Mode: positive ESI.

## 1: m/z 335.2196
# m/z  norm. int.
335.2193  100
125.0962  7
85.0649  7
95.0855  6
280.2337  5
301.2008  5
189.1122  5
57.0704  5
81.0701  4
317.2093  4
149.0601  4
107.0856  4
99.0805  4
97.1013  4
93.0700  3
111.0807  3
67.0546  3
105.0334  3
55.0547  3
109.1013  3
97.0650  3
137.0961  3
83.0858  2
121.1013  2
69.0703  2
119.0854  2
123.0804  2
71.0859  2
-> Tentative composition C18H32NaO4+. Confidence 0.90. Retention time: 202 s.
Fragment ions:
335.2193 precursor
317.2093 C18H30NaO3+ loss of H2O
189.1122 C9H17O4+
149.0601 C9H9O2+
137.0961 C9H13O+
125.0962 C8H13O+
123.0804 C8H11O+
121.1013 C9H13+
119.0854 C9H11+
111.0807 C7H11O+
109.1013 C8H13+
107.0856 C8H11+
105.0334 C7H5O+
99.0805 C6H11O+
97.1013 C7H13+
97.0650 C6H9O+
95.0855 C7H11+
93.0700 C7H9+
85.0649 C5H9O+
83.0858 C6H11+
81.0701 C6H9+
71.0859 C5H11+
69.0703 C5H9+
67.0546 C5H7+
57.0704 C4H9+
55.0547 C4H7+

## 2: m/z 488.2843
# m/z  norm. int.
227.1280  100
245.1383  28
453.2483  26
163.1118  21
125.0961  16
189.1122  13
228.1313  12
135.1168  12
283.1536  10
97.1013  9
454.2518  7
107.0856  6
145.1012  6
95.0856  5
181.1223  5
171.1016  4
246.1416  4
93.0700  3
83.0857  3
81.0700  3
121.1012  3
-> Tentative composition C24H42NO9+. Another ion of the same compound would help confirm this. Confidence 0.69. Retention time: 202 s.
Fragment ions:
453.2483 C24H37O8+ loss of H2O + NH3
283.1536 C15H23O5+
245.1383 C12H21O5+
227.1280 C12H19O4+
189.1122 C9H17O4+
181.1223 C11H17O2+
171.1016 C9H15O3+
163.1118 C11H15O+
145.1012 C11H13+
135.1168 C10H15+
125.0961 C8H13O+
107.0856 C8H11+
97.1013 C7H13+
95.0856 C7H11+

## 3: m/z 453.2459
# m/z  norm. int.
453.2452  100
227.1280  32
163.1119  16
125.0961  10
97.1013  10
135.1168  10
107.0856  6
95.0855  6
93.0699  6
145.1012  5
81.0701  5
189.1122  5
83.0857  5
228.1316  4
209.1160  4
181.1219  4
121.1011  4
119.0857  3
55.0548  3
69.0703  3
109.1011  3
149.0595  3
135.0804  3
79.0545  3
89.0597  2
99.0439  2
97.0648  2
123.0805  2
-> The ion at 227.1280 would be the monomer if this is a proton-bound dimer. Low-mass fragments fit 163.1119 C11H15O+, 145.1012 C11H13+, 135.1168 C10H15+, 125.0961 C8H13O+, 123.0805 C8H11O+, 121.1011 C9H13+, 119.0857 C9H11+, 109.1011 C8H13+, 107.0856 C8H11+, 97.1013 C7H13+, 97.0648 C6H9O+, 95.0855 C7H11+, 93.0699 C7H9+, 89.0597 C4H9O2+, 83.0857 C6H11+, 81.0701 C6H9+, 79.0545 C6H7+, 69.0703 C5H9+, 55.0548 C4H7+. Formula candidates: C22H38NaO8+ (96% of fragment height); C24H37O8+ (92% of fragment height). Retention time: 202 s.

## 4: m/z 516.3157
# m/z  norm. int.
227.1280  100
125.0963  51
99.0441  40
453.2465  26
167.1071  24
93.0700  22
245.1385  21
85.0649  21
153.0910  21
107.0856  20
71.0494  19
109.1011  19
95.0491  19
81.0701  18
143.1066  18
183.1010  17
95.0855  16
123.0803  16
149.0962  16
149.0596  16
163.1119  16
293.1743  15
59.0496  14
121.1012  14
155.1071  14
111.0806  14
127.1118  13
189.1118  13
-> Tentative composition C26H46NO9+. Confidence 0.51. Retention time: 202 s.
Fragment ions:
453.2465 C24H37O8+ loss of C2H9NO
293.1743 C17H25O4+
245.1385 C12H21O5+
227.1280 C12H19O4+
189.1118 C9H17O4+
183.1010 C10H15O3+
167.1071 C10H15O2+
163.1119 C11H15O+
155.1071 C9H15O2+
153.0910 C9H13O2+
149.0962 C10H13O+
149.0596 C9H9O2+
143.1066 C8H15O2+
127.1118 C8H15O+
125.0963 C8H13O+
123.0803 C8H11O+
121.1012 C9H13+
111.0806 C7H11O+
109.1011 C8H13+
107.0856 C8H11+
99.0441 C5H7O2+
95.0855 C7H11+
95.0491 C6H7O+
93.0700 C7H9+
85.0649 C5H9O+
81.0701 C6H9+
71.0494 C4H7O+
59.0496 C3H7O+
Chance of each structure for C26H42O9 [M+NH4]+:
Pseudomonic acid D, CC(=CC(=O)OCCCCC=CCCC(=O)O)CC1OCC(CC2OC2C(C)C(C)O)C(O)C1O, p=0.43
not listed, p=0.57

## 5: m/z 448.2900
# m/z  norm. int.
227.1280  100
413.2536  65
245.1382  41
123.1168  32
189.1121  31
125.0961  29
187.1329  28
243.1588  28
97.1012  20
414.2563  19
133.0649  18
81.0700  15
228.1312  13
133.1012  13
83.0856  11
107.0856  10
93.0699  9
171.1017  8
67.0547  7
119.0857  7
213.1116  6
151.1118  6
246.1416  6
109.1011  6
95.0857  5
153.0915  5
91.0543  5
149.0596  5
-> Tentative composition C22H42NO8+. Retention time: 203 s.
Fragment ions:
413.2536 C22H37O7+ loss of H2O + NH3
245.1382 C12H21O5+
243.1588 C13H23O4+
227.1280 C12H19O4+
213.1116 C11H17O4+
189.1121 C9H17O4+
187.1329 C10H19O3+
171.1017 C9H15O3+
153.0915 C9H13O2+
151.1118 C10H15O+
149.0596 C9H9O2+
133.1012 C10H13+
133.0649 C9H9O+
125.0961 C8H13O+
123.1168 C9H15+
119.0857 C9H11+
109.1011 C8H13+
107.0856 C8H11+
97.1012 C7H13+
95.0857 C7H11+
93.0699 C7H9+
91.0543 C7H7+
83.0856 C6H11+
81.0700 C6H9+
67.0547 C5H7+

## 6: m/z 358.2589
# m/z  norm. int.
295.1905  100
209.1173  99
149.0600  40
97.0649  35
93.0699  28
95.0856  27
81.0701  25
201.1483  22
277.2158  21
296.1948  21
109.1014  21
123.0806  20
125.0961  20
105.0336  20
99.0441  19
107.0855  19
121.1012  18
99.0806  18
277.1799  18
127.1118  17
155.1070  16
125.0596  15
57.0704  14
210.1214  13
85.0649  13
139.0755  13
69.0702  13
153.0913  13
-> C19H36NO5+; most likely C19H32O5 as [M+NH4]+. No structure assigned. Confidence 0.81. Retention time: 203 s.
Fragment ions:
295.1905 C17H27O4+ loss of C2H9NO
277.2158 C18H29O2+ loss of CH7NO3
277.1799 C17H25O3+ loss of C2H11NO2
201.1483 C11H21O3+
155.1070 C9H15O2+
153.0913 C9H13O2+
149.0600 C9H9O2+
139.0755 C8H11O2+
127.1118 C8H15O+
125.0961 C8H13O+
125.0596 C7H9O2+
123.0806 C8H11O+
121.1012 C9H13+
109.1014 C8H13+
107.0855 C8H11+
105.0336 C7H5O+
99.0806 C6H11O+
99.0441 C5H7O2+
97.0649 C6H9O+
95.0856 C7H11+
93.0699 C7H9+
85.0649 C5H9O+
81.0701 C6H9+
69.0702 C5H9+
57.0704 C4H9+

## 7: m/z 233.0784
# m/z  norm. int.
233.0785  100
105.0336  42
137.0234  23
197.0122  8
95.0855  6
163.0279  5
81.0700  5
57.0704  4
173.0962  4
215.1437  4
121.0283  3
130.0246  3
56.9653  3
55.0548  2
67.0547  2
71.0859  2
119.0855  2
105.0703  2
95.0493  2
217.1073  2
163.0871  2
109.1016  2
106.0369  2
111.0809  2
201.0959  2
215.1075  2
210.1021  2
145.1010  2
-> Tentative composition C11H14NaO4+. Confidence 0.60. Retention time: 203 s.
Fragment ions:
233.0785 precursor
137.0234 C7H5O3+ loss of C4H9NaO
121.0283 C7H5O2+
119.0855 C9H11+
111.0809 C7H11O+
109.1016 C8H13+
105.0703 C8H9+
105.0336 C7H5O+
95.0855 C7H11+
95.0493 C6H7O+
81.0700 C6H9+
71.0859 C5H11+
67.0547 C5H7+
57.0704 C4H9+
55.0548 C4H7+

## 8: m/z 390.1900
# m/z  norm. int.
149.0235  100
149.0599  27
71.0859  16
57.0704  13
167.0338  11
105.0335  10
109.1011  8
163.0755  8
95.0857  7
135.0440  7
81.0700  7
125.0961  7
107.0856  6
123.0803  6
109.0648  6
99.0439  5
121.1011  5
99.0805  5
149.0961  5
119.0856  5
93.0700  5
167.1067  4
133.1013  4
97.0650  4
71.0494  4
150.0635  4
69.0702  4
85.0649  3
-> Formula candidates: C21H28NO6+ (100% of fragment height). If right, neutral C21H24O6, [M+NH4]+. Under C21H28NO6+: fragment formulas: 167.1067 C10H15O2+, 167.0338 C8H7O4+, 163.0755 C10H11O2+, 149.0961 C10H13O+, 149.0599 C9H9O2+, 149.0235 C8H5O3+, 135.0440 C8H7O2+, 133.1013 C10H13+, 125.0961 C8H13O+, 123.0803 C8H11O+, 121.1011 C9H13+, 119.0856 C9H11+, 109.1011 C8H13+, 109.0648 C7H9O+, 107.0856 C8H11+, 105.0335 C7H5O+, 99.0805 C6H11O+, 99.0439 C5H7O2+, 95.0857 C7H11+, 93.0700 C7H9+, 81.0700 C6H9+, 71.0859 C5H11+, 57.0704 C4H9+. Retention time: 203 s.

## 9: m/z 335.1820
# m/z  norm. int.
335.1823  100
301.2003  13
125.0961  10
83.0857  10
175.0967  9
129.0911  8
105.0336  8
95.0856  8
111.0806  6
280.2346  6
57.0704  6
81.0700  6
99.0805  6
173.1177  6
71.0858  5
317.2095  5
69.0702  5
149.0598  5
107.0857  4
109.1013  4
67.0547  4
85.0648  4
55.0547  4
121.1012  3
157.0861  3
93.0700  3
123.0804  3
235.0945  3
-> C17H28NaO5+; most likely C17H28O5 as [M+Na]+. No structure assigned. This scan alone may not settle the call. Confidence 0.75. Retention time: 204 s.
Fragment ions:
335.1823 precursor
235.0945 C11H16NaO4+
175.0967 C8H15O4+
173.1177 C9H17O3+
157.0861 C8H13O3+
149.0598 C9H9O2+
129.0911 C7H13O2+
125.0961 C8H13O+
123.0804 C8H11O+
121.1012 C9H13+
111.0806 C7H11O+
109.1013 C8H13+
107.0857 C8H11+
105.0336 C7H5O+
99.0805 C6H11O+
95.0856 C7H11+
93.0700 C7H9+
85.0648 C5H9O+
83.0857 C6H11+
81.0700 C6H9+
71.0858 C5H11+
69.0702 C5H9+
67.0547 C5H7+
57.0704 C4H9+
55.0547 C4H7+

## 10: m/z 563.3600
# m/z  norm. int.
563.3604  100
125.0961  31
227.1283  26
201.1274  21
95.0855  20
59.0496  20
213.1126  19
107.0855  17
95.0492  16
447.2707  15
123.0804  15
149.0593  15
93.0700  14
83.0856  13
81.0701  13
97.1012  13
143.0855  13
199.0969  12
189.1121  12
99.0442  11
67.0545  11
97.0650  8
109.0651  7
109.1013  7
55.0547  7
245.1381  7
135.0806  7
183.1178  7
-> Low-mass fragments fit 143.0855 C11H11+, 135.0806 C9H11O+, 125.0961 C8H13O+, 109.1013 C8H13+, 109.0651 C7H9O+, 107.0855 C8H11+, 99.0442 C5H7O2+, 97.1012 C7H13+, 97.0650 C6H9O+, 95.0855 C7H11+, 95.0492 C6H7O+, 93.0700 C7H9+, 83.0856 C6H11+, 81.0701 C6H9+, 67.0545 C5H7+, 59.0496 C3H7O+, 55.0547 C4H7+. Formula candidates: C32H51O8+ (95% of fragment height). Retention time: 204 s.

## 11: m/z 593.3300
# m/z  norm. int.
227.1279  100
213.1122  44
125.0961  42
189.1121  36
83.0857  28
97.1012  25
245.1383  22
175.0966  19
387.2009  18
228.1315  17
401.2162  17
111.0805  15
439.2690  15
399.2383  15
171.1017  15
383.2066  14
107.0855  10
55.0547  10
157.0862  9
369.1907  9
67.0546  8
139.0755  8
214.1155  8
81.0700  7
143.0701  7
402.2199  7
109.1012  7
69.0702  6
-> C30H50NaO10+; most likely C30H50O10 as [M+Na]+. No structure assigned. Another ion of the same compound would help confirm this. Confidence 0.76. Retention time: 204 s.
Fragment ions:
399.2383 C21H35O7+
383.2066 C20H31O7+
369.1907 C19H29O7+
245.1383 C12H21O5+
227.1279 C12H19O4+
213.1122 C11H17O4+
189.1121 C9H17O4+
175.0966 C8H15O4+
171.1017 C9H15O3+
157.0862 C8H13O3+
143.0701 C7H11O3+
139.0755 C8H11O2+
125.0961 C8H13O+
111.0805 C7H11O+
109.1012 C8H13+
107.0855 C8H11+
97.1012 C7H13+
83.0857 C6H11+
81.0700 C6H9+
69.0702 C5H9+
67.0546 C5H7+
55.0547 C4H7+

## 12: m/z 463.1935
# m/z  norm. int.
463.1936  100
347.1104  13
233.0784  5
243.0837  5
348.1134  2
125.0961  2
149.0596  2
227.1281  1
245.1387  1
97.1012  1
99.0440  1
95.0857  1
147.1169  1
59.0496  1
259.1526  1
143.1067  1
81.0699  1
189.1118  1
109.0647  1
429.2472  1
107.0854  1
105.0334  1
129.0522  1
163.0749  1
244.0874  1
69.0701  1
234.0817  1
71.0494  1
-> C22H32NaO9+; most likely C22H32O9 as [M+Na]+. No structure assigned. This scan alone may not settle the call. Confidence 0.70. Retention time: 205 s.
Fragment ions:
463.1936 precursor
347.1104 C16H20NaO7+
259.1526 C11H24NaO5+
245.1387 C12H21O5+
243.0837 C9H16NaO6+
233.0784 C11H14NaO4+
227.1281 C12H19O4+
189.1118 C9H17O4+
163.0749 C10H11O2+
149.0596 C9H9O2+
147.1169 C11H15+
143.1067 C8H15O2+
129.0522 C4H10NaO3+
125.0961 C8H13O+
109.0647 C7H9O+
107.0854 C8H11+
105.0334 C7H5O+
99.0440 C5H7O2+
97.1012 C7H13+
95.0857 C7H11+
81.0699 C6H9+
71.0494 C4H7O+
69.0701 C5H9+
59.0496 C3H7O+

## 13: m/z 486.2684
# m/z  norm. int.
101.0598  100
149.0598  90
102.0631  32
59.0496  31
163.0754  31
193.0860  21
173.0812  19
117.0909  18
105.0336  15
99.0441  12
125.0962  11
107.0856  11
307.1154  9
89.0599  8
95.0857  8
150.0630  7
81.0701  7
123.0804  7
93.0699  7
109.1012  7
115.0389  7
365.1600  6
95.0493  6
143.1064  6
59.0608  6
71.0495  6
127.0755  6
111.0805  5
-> Low-mass fragments fit 127.0755 C7H11O2+, 125.0962 C8H13O+, 115.0389 C5H7O3+, 111.0805 C7H11O+, 109.1012 C8H13+, 107.0856 C8H11+, 101.0598 C5H9O2+, 99.0441 C5H7O2+, 95.0857 C7H11+, 95.0493 C6H7O+, 93.0699 C7H9+, 89.0599 C4H9O2+, 81.0701 C6H9+, 71.0495 C4H7O+, 59.0608 C2H7N2+, 59.0496 C3H7O+. Retention time: 205 s.

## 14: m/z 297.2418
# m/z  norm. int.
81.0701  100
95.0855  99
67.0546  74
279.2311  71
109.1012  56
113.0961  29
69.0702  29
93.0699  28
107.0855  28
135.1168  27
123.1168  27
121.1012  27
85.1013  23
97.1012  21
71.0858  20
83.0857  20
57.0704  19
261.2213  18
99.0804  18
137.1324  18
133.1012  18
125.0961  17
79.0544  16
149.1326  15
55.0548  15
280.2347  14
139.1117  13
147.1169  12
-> Composition C18H33O3+; not identified further. This scan alone may not settle the call. Confidence 0.95. Retention time: 205 s.
Fragment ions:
279.2311 C18H31O2+ loss of H2O
261.2213 C18H29O+ loss of 2 H2O
149.1326 C11H17+
147.1169 C11H15+
139.1117 C9H15O+
137.1324 C10H17+
135.1168 C10H15+
133.1012 C10H13+
125.0961 C8H13O+
123.1168 C9H15+
121.1012 C9H13+
113.0961 C7H13O+
109.1012 C8H13+
107.0855 C8H11+
99.0804 C6H11O+
97.1012 C7H13+
95.0855 C7H11+
93.0699 C7H9+
85.1013 C6H13+
83.0857 C6H11+
81.0701 C6H9+
79.0544 C6H7+
71.0858 C5H11+
69.0702 C5H9+
67.0546 C5H7+
57.0704 C4H9+
55.0548 C4H7+

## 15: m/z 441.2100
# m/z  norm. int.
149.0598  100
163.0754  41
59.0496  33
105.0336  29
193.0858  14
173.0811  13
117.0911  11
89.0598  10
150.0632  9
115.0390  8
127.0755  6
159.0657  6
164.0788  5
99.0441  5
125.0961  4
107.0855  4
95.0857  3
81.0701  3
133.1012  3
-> Tentative composition C22H33O9+. Confidence 0.64. Retention time: 205 s.
Fragment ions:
193.0858 C11H13O3+
173.0811 C8H13O4+
163.0754 C10H11O2+
159.0657 C7H11O4+
149.0598 C9H9O2+
127.0755 C7H11O2+
125.0961 C8H13O+
117.0911 C6H13O2+
115.0390 C5H7O3+
105.0336 C7H5O+
99.0441 C5H7O2+
89.0598 C4H9O2+
59.0496 C3H7O+

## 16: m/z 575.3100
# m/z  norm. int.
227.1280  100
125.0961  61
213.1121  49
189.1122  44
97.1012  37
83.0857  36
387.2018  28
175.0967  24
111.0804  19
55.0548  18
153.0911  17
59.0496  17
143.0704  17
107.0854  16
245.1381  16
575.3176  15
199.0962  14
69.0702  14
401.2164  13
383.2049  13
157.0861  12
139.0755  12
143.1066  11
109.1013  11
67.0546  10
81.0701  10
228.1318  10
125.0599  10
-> Tentative composition C28H47O12+. Retention time: 205 s.
Fragment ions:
401.2164 C20H33O8+
387.2018 C19H31O8+
383.2049 C20H31O7+
245.1381 C12H21O5+
227.1280 C12H19O4+
213.1121 C11H17O4+
199.0962 C10H15O4+
189.1122 C9H17O4+
175.0967 C8H15O4+
157.0861 C8H13O3+
153.0911 C9H13O2+
143.1066 C8H15O2+
143.0704 C7H11O3+
139.0755 C8H11O2+
125.0961 C8H13O+
125.0599 C7H9O2+
111.0804 C7H11O+
109.1013 C8H13+
107.0854 C8H11+
97.1012 C7H13+
83.0857 C6H11+
81.0701 C6H9+
69.0702 C5H9+
67.0546 C5H7+
59.0496 C3H7O+
55.0548 C4H7+

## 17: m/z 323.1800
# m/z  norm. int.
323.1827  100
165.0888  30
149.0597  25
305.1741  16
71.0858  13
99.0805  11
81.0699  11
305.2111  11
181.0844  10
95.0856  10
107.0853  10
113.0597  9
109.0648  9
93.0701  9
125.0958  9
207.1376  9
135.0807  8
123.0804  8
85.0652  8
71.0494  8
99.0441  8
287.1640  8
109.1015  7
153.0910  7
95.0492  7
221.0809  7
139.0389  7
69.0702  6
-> Low-mass fragments fit 135.0807 C9H11O+, 113.0597 C6H9O2+, 109.1015 C8H13+, 109.0648 C7H9O+, 107.0853 C8H11+, 99.0805 C6H11O+, 99.0441 C5H7O2+, 95.0856 C7H11+, 95.0492 C6H7O+, 93.0701 C7H9+, 85.0652 C5H9O+, 81.0699 C6H9+, 71.0858 C5H11+, 71.0494 C4H7O+, 69.0702 C5H9+. Retention time: 206 s.

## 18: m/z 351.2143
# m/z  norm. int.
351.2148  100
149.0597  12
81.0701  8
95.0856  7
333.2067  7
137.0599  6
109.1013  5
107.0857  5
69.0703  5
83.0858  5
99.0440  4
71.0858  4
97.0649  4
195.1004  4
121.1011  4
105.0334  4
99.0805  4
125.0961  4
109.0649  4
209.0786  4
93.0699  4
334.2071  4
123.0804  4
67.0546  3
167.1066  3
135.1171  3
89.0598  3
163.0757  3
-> Tentative composition C18H32NaO5+. Confidence 0.56. Retention time: 206 s.
Fragment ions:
351.2148 precursor
209.0786 C9H14NaO4+
167.1066 C10H15O2+
163.0757 C10H11O2+
149.0597 C9H9O2+
137.0599 C8H9O2+
135.1171 C10H15+
125.0961 C8H13O+
123.0804 C8H11O+
121.1011 C9H13+
109.1013 C8H13+
109.0649 C7H9O+
107.0857 C8H11+
105.0334 C7H5O+
99.0805 C6H11O+
99.0440 C5H7O2+
97.0649 C6H9O+
95.0856 C7H11+
93.0699 C7H9+
83.0858 C6H11+
81.0701 C6H9+
71.0858 C5H11+
69.0703 C5H9+
67.0546 C5H7+

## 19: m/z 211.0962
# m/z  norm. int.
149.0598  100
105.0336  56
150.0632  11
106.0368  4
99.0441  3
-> Tentatively 2-(2-Hydroxyethoxy)ethyl benzoate, O=C(OCCOCCO)c1ccccc1 or a related isomer (C11H14O4, [M+H]+). Class: Benzene and substituted derivatives. Confidence 0.52. Retention time: 207 s.
Fragment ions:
149.0598 C9H9O2+ loss of C2H6O2
105.0336 C7H5O+
Chance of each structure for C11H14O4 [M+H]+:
2-(2-Hydroxyethoxy)ethyl benzoate, O=C(OCCOCCO)c1ccccc1, p=0.43
not listed, p=0.57

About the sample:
Source: Homo sapiens
MS platform: Q Exactive
Material: oral cavity swab
Extract: ethanol-water (9:1)
Method: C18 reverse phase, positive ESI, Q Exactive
Time: day 1
Repository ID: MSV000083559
